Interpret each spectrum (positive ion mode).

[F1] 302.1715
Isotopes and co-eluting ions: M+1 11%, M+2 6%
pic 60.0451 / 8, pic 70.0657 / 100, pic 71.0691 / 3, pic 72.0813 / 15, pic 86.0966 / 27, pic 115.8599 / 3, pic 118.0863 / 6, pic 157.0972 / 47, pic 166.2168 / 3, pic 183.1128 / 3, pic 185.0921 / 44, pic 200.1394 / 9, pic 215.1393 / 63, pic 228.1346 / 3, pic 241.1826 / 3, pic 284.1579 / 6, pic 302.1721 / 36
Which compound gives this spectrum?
[M+H]+ of C13H23N3O5; probably Ser-Pro-Val, CC(C)C(NC(=O)C1CCCN1C(=O)C(N)CO)C(=O)O or a near isomer. Class: Carboxylic acids and derivatives. RT = 2.9 min Energy setting: 30.
Assigned peaks: 60.0451 = C2H6NO+; 70.0657 = C4H8N+; 72.0813 = C4H10N+; 86.0966 = C5H12N+; 118.0863 = C5H12NO2+; 157.0972 = C7H13N2O2+; 185.0921 = C8H13N2O3+; 200.1394 = C9H18N3O2+; 215.1393 = C10H19N2O3+ (loss of C3H5NO2); 302.1721 = precursor
Candidates for C13H23N3O5 [M+H]+, with the chance of each: Ser-Pro-Val, CC(C)C(NC(=O)C1CCCN1C(=O)C(N)CO)C(=O)O (0.72); none of these (0.28)

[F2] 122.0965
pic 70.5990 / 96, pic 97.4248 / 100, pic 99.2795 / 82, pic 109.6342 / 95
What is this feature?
Best ion formula, uncertain: C8H12N+. This scan alone may not settle the call. Much of the strong signal is not assigned to this ion. The spectrum may be mixed. RT = 2.7 min Energy setting: 30.

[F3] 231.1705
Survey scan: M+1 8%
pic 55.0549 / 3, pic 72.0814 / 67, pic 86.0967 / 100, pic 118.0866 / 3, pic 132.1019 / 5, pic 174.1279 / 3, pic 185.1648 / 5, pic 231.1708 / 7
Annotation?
Tentatively ValylIsoleucine, CCC(C)C(NC(=O)C(N)C(C)C)C(=O)O or a related isomer (C11H22N2O3, [M+H]+). Class: Carboxylic acids and derivatives. RT = 2.7 min Energy setting: 30.
Assigned peaks: 72.0814 = C4H10N+; 86.0967 = C5H12N+; 132.1019 = C6H14NO2+ (loss of C5H9NO); 185.1648 = C10H21N2O+ (loss of CH2O2); 231.1708 = precursor

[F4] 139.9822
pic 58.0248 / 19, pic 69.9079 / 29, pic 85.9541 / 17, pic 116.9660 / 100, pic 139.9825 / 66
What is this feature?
Likely inorganic or metal-containing ion. RT = 2.5 min Energy setting: 30.

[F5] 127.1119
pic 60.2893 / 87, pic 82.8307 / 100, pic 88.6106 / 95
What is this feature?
Best ion formula, uncertain: C8H15O+. This scan alone may not settle the call. Much of the strong signal is not assigned to this ion. The spectrum may be mixed. RT = 3.1 min Energy setting: 30.

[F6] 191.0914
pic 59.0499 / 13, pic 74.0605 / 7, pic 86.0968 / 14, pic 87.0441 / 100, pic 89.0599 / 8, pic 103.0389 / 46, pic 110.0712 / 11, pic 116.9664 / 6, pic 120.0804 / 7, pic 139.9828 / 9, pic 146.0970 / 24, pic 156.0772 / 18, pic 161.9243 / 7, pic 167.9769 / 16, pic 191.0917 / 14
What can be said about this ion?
Mass differences fit C5H8O4 to 59.0499. Low-mass fragments fit 120.0804 C8H10N+, 110.0712 C5H8N3+, 103.0389 C4H7O3+, 89.0599 C4H9O2+, 87.0441 C4H7O2+, 86.0968 C5H12N+, 74.0605 C3H8NO+. No formula scored well. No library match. RT = 2.7 min Energy setting: 30.

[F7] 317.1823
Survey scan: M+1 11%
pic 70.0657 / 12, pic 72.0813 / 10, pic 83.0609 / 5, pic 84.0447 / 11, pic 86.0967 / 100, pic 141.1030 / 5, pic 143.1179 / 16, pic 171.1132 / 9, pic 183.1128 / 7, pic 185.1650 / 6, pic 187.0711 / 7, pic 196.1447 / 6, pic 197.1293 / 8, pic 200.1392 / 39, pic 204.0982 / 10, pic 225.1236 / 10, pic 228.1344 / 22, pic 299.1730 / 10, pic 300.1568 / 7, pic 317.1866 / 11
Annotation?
Tentatively Ile-Asn-Ala, CCC(C)C(N)C(=O)NC(CC(N)=O)C(=O)NC(C)C(=O)O or a related isomer (C13H24N4O5, [M+H]+). RT = 3.1 min Energy setting: 30.
Assigned peaks: 70.0657 = C4H8N+; 72.0813 = C4H10N+; 83.0609 = C4H7N2+; 84.0447 = C4H6NO+; 86.0967 = C5H12N+; 141.1030 = C7H13N2O+; 143.1179 = C7H15N2O+; 171.1132 = C8H15N2O2+; 183.1128 = C9H15N2O2+; 185.1650 = C10H21N2O+; 187.0711 = C7H11N2O4+; 196.1447 = C10H18N3O+; 197.1293 = C10H17N2O2+; 200.1392 = C9H18N3O2+; 204.0982 = C7H14N3O4+; 225.1236 = C11H17N2O3+ (loss of C2H8N2O2); 228.1344 = C10H18N3O3+ (loss of C3H7NO2)
Candidates for C13H24N4O5 [M+H]+, with the chance of each: Ile-Asn-Ala, CCC(C)C(N)C(=O)NC(CC(N)=O)C(=O)NC(C)C(=O)O (0.39); Leu-Asn-Ala, CC(C)CC(N)C(=O)NC(CC(N)=O)C(=O)NC(C)C(=O)O (0.04); none of these (0.57)

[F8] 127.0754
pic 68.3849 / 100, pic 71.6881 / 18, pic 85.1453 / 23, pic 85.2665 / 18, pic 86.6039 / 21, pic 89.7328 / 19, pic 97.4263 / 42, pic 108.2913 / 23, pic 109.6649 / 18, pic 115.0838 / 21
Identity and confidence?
Best ion formula, uncertain: C7H11O2+. Possibly formed in the source. Much of the strong signal is not assigned to this ion. The spectrum may be mixed. RT = 2.4 min Energy setting: 30.

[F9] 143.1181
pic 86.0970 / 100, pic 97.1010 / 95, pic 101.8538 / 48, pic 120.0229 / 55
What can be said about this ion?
Composition C7H15N2O+; not identified further. The spectrum may be mixed. RT = 3.1 min Energy setting: 30.

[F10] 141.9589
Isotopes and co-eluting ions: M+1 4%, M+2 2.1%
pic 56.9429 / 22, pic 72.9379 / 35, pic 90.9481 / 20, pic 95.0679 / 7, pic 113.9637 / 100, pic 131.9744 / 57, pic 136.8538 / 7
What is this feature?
Likely inorganic or metal-containing ion. RT = 3.2 min Energy setting: 30.

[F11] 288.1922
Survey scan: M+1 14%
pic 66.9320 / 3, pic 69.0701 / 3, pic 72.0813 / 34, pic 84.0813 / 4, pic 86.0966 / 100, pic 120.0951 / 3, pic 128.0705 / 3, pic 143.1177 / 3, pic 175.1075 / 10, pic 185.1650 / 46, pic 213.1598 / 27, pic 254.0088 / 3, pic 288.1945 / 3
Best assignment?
Tentatively Ile-Val-Gly, CCC(C)C(N)C(=O)NC(C(=O)NCC(=O)O)C(C)C or a related isomer (C13H25N3O4, [M+H]+). RT = 3.1 min Energy setting: 30.
Assigned peaks: 72.0813 = C4H10N+; 86.0966 = C5H12N+; 175.1075 = C7H15N2O3+; 185.1650 = C10H21N2O+; 213.1598 = C11H21N2O2+ (loss of C2H5NO2); 288.1945 = precursor
Candidates for C13H25N3O4 [M+H]+, with the chance of each: Ile-Val-Gly, CCC(C)C(N)C(=O)NC(C(=O)NCC(=O)O)C(C)C (0.25); Val-Ile-Gly, CCC(C)C(NC(=O)C(N)C(C)C)C(=O)NCC(=O)O (0.04); none of these (0.71)

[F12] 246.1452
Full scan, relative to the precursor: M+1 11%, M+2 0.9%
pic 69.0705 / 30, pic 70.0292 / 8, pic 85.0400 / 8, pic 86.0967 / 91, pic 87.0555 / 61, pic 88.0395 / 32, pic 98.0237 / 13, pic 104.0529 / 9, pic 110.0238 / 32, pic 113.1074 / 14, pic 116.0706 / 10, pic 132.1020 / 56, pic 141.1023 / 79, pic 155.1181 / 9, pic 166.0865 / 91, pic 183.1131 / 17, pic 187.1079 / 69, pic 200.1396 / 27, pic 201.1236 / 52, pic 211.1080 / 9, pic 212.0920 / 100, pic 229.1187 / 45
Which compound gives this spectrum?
Likely formula C10H19N3O4 ([M+H]+, ion C10H20N3O4+). Class: Carboxylic acids and derivatives. RT = 3.3 min Energy setting: 30.
Assigned peaks: 69.0705 = C5H9+; 70.0292 = C3H4NO+; 85.0400 = C3H5N2O+; 86.0967 = C5H12N+; 87.0555 = C3H7N2O+; 88.0395 = C3H6NO2+; 98.0237 = C4H4NO2+; 110.0238 = C5H4NO2+; 113.1074 = C6H13N2+; 116.0706 = C5H10NO2+; 132.1020 = C6H14NO2+; 141.1023 = C7H13N2O+; 155.1181 = C8H15N2O+ (loss of C2H5NO3); 166.0865 = C9H12NO2+ (loss of CH8N2O2); 183.1131 = C9H15N2O2+ (loss of CH5NO2); 187.1079 = C8H15N2O3+ (loss of C2H5NO); 200.1396 = C9H18N3O2+ (loss of CH2O2); 201.1236 = C9H17N2O3+ (loss of CH3NO); 211.1080 = C10H15N2O3+ (loss of H2O + NH3); 229.1187 = C10H17N2O4+ (loss of NH3)
Candidates for C10H19N3O4 [M+H]+, with the chance of each: Asparaginyl-Isoleucine, CCC(C)C(NC(=O)C(N)CC(N)=O)C(=O)O (0.18); Asn-Leu, CC(C)CC(NC(=O)C(N)CC(N)=O)C(=O)O (0.04); none of these (0.78)

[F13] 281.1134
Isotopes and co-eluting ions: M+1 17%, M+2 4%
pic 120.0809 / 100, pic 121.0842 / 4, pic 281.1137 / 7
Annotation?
Tentatively H-phe-asp-oh, NC(Cc1ccccc1)C(=O)NC(CC(=O)O)C(=O)O or a related isomer (C13H16N2O5, [M+H]+). Class: Carboxylic acids and derivatives. RT = 2.4 min Energy setting: 30.
Assigned peaks: 120.0809 = C8H10N+; 281.1137 = precursor
Candidates for C13H16N2O5 [M+H]+, with the chance of each: H-phe-asp-oh, NC(Cc1ccccc1)C(=O)NC(CC(=O)O)C(=O)O (0.68); none of these (0.32)

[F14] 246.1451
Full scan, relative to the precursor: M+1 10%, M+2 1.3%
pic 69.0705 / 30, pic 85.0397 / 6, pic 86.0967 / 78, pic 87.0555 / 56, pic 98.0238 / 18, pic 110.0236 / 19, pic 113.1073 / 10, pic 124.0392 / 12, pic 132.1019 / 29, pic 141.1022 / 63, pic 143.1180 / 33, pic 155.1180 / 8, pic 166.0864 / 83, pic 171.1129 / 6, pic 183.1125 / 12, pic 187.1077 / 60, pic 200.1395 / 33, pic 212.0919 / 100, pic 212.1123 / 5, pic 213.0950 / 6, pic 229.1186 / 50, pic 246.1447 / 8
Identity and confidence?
Likely formula C10H19N3O4 ([M+H]+, ion C10H20N3O4+). Class: Carboxylic acids and derivatives. RT = 2.8 min Energy setting: 30.
Assigned peaks: 69.0705 = C5H9+; 85.0397 = C3H5N2O+; 86.0967 = C5H12N+; 87.0555 = C3H7N2O+; 98.0238 = C4H4NO2+; 110.0236 = C5H4NO2+; 113.1073 = C6H13N2+; 124.0392 = C6H6NO2+; 132.1019 = C6H14NO2+; 141.1022 = C7H13N2O+; 143.1180 = C7H15N2O+; 155.1180 = C8H15N2O+ (loss of C2H5NO3); 166.0864 = C9H12NO2+ (loss of CH8N2O2); 171.1129 = C8H15N2O2+ (loss of C2H5NO2); 183.1125 = C9H15N2O2+ (loss of CH5NO2); 187.1077 = C8H15N2O3+ (loss of C2H5NO); 200.1395 = C9H18N3O2+ (loss of CH2O2); 229.1186 = C10H17N2O4+ (loss of NH3); 246.1447 = precursor
Candidates for C10H19N3O4 [M+H]+, with the chance of each: Asparaginyl-Isoleucine, CCC(C)C(NC(=O)C(N)CC(N)=O)C(=O)O (0.18); Asn-Leu, CC(C)CC(NC(=O)C(N)CC(N)=O)C(=O)O (0.04); none of these (0.78)

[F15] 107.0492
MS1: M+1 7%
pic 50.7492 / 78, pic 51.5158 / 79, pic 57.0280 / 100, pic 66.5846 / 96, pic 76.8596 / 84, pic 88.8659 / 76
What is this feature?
Composition C7H7O+; not identified further. Possibly formed in the source. Much of the strong signal is not assigned to this ion. RT = 2.6 min Energy setting: 30.

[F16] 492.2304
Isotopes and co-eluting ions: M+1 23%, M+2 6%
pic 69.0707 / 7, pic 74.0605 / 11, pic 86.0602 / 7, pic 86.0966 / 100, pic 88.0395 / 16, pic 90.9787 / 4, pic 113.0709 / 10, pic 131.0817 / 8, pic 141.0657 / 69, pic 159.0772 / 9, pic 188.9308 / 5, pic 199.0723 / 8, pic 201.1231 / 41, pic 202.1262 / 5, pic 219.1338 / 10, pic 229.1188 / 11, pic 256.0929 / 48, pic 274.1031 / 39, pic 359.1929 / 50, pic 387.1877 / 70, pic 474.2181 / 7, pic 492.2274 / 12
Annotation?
Ranked ion formulas (unconfirmed): C19H34N5O10+, score 0.71. Top candidate: [M+H]+ of C19H33N5O10. If C19H34N5O10+: peaks explained: 474.2181 C19H32N5O9+, 387.1877 C16H27N4O7+, 359.1929 C15H27N4O6+, 274.1031 C10H16N3O6+, 256.0929 C10H14N3O5+, 229.1188 C10H17N2O4+, 219.1338 C9H19N2O4+, 201.1231 C9H17N2O3+, 199.0723 C8H11N2O4+, 159.0772 C6H11N2O3+, 141.0657 C6H9N2O2+, 131.0817 C5H11N2O2+, 113.0709 C5H9N2O+, 88.0395 C3H6NO2+, 86.0966 C5H12N+, 86.0602 C4H8NO+, 74.0605 C3H8NO+, 69.0707 C5H9+. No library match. RT = 3.0 min Energy setting: 30.

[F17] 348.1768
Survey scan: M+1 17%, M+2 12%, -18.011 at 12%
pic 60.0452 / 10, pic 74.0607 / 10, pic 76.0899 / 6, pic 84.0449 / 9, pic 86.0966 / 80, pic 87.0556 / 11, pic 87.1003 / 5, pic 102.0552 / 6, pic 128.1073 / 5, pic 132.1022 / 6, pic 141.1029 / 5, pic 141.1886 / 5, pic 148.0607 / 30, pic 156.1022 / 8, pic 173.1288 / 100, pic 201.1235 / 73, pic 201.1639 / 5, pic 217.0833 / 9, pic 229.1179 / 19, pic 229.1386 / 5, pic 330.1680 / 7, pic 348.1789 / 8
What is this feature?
Likely formula C14H25N3O7 ([M+H]+, ion C14H26N3O7+). Class: Polypeptides. RT = 2.9 min Energy setting: 30.
Assigned peaks: 60.0452 = C2H6NO+; 74.0607 = C3H8NO+; 84.0449 = C4H6NO+; 86.0966 = C5H12N+; 87.0556 = C3H7N2O+; 102.0552 = C4H8NO2+; 128.1073 = C7H14NO+; 132.1022 = C6H14NO2+; 141.1029 = C7H13N2O+; 148.0607 = C5H10NO4+; 156.1022 = C8H14NO2+; 173.1288 = C8H17N2O2+; 201.1235 = C9H17N2O3+; 229.1179 = C10H17N2O4+; 348.1789 = precursor
Candidates for C14H25N3O7 [M+H]+, with the chance of each: Leu-Ser-Glu, CC(C)CC(N)C(=O)NC(CO)C(=O)NC(CCC(=O)O)C(=O)O (0.17); none of these (0.83)

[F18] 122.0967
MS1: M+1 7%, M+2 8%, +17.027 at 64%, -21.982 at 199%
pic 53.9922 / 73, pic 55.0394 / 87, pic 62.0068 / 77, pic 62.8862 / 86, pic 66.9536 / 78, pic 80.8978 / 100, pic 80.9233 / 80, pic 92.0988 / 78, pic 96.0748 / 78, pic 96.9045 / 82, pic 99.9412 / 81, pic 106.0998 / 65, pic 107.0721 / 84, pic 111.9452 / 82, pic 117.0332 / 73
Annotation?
Composition C8H12N+; not identified further. Possibly formed in the source. Much of the strong signal is not assigned to this ion. RT = 3.2 min Energy setting: 30.

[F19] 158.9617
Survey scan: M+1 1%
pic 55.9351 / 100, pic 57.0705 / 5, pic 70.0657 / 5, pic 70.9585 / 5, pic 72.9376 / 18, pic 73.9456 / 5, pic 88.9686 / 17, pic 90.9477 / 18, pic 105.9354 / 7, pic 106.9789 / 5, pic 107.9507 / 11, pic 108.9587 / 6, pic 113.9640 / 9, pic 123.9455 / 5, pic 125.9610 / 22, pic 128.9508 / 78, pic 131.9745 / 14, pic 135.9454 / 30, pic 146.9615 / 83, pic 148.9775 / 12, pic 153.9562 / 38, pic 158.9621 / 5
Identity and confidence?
Likely inorganic or metal-containing ion. RT = 3.4 min Energy setting: 30.

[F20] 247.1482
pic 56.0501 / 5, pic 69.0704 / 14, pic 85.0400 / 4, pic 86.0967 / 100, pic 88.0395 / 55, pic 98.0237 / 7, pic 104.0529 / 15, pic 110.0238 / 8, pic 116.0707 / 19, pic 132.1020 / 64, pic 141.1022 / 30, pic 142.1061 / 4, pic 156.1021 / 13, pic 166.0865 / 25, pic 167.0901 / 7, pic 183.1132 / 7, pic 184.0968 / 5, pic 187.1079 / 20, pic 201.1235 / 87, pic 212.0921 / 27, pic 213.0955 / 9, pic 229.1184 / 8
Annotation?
Likely formula C10H19N3O4 ([M+H]+, ion C10H20N3O4+). Class: Carboxylic acids and derivatives. What was isolated is the M+1 isotope of that ion. The spectrum may be mixed. RT = 3.4 min Energy setting: 30.

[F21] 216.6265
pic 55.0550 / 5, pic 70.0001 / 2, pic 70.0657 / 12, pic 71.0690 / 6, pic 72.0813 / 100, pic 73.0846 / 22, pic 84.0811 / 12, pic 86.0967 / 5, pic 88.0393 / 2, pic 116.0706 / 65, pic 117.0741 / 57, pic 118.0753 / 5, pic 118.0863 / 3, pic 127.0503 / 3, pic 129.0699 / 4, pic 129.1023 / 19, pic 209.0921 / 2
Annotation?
No formula scored well. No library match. The spectrum may be mixed. RT = 2.6 min Energy setting: 30.

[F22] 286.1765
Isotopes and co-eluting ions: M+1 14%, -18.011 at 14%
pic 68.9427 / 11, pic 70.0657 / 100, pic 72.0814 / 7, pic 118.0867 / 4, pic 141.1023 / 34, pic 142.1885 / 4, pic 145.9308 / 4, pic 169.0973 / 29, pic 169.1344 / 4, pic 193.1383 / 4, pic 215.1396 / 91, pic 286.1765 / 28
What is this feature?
Tentatively Ala-Pro-Val, CC(N)C(=O)N1CCCC1C(=O)NC(C(=O)O)C(C)C or a related isomer (C13H23N3O4, [M+H]+). Class: Carboxylic acids and derivatives. RT = 3.0 min Energy setting: 30.
Assigned peaks: 70.0657 = C4H8N+; 72.0814 = C4H10N+; 118.0867 = C5H12NO2+; 141.1023 = C7H13N2O+; 169.0973 = C8H13N2O2+; 169.1344 = C9H17N2O+; 215.1396 = C10H19N2O3+ (loss of C3H5NO); 286.1765 = precursor
Candidates for C13H23N3O4 [M+H]+, with the chance of each: Ala-Pro-Val, CC(N)C(=O)N1CCCC1C(=O)NC(C(=O)O)C(C)C (0.66); none of these (0.34)

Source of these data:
Acquired on: Thermo Scientific Q Exactive Plus
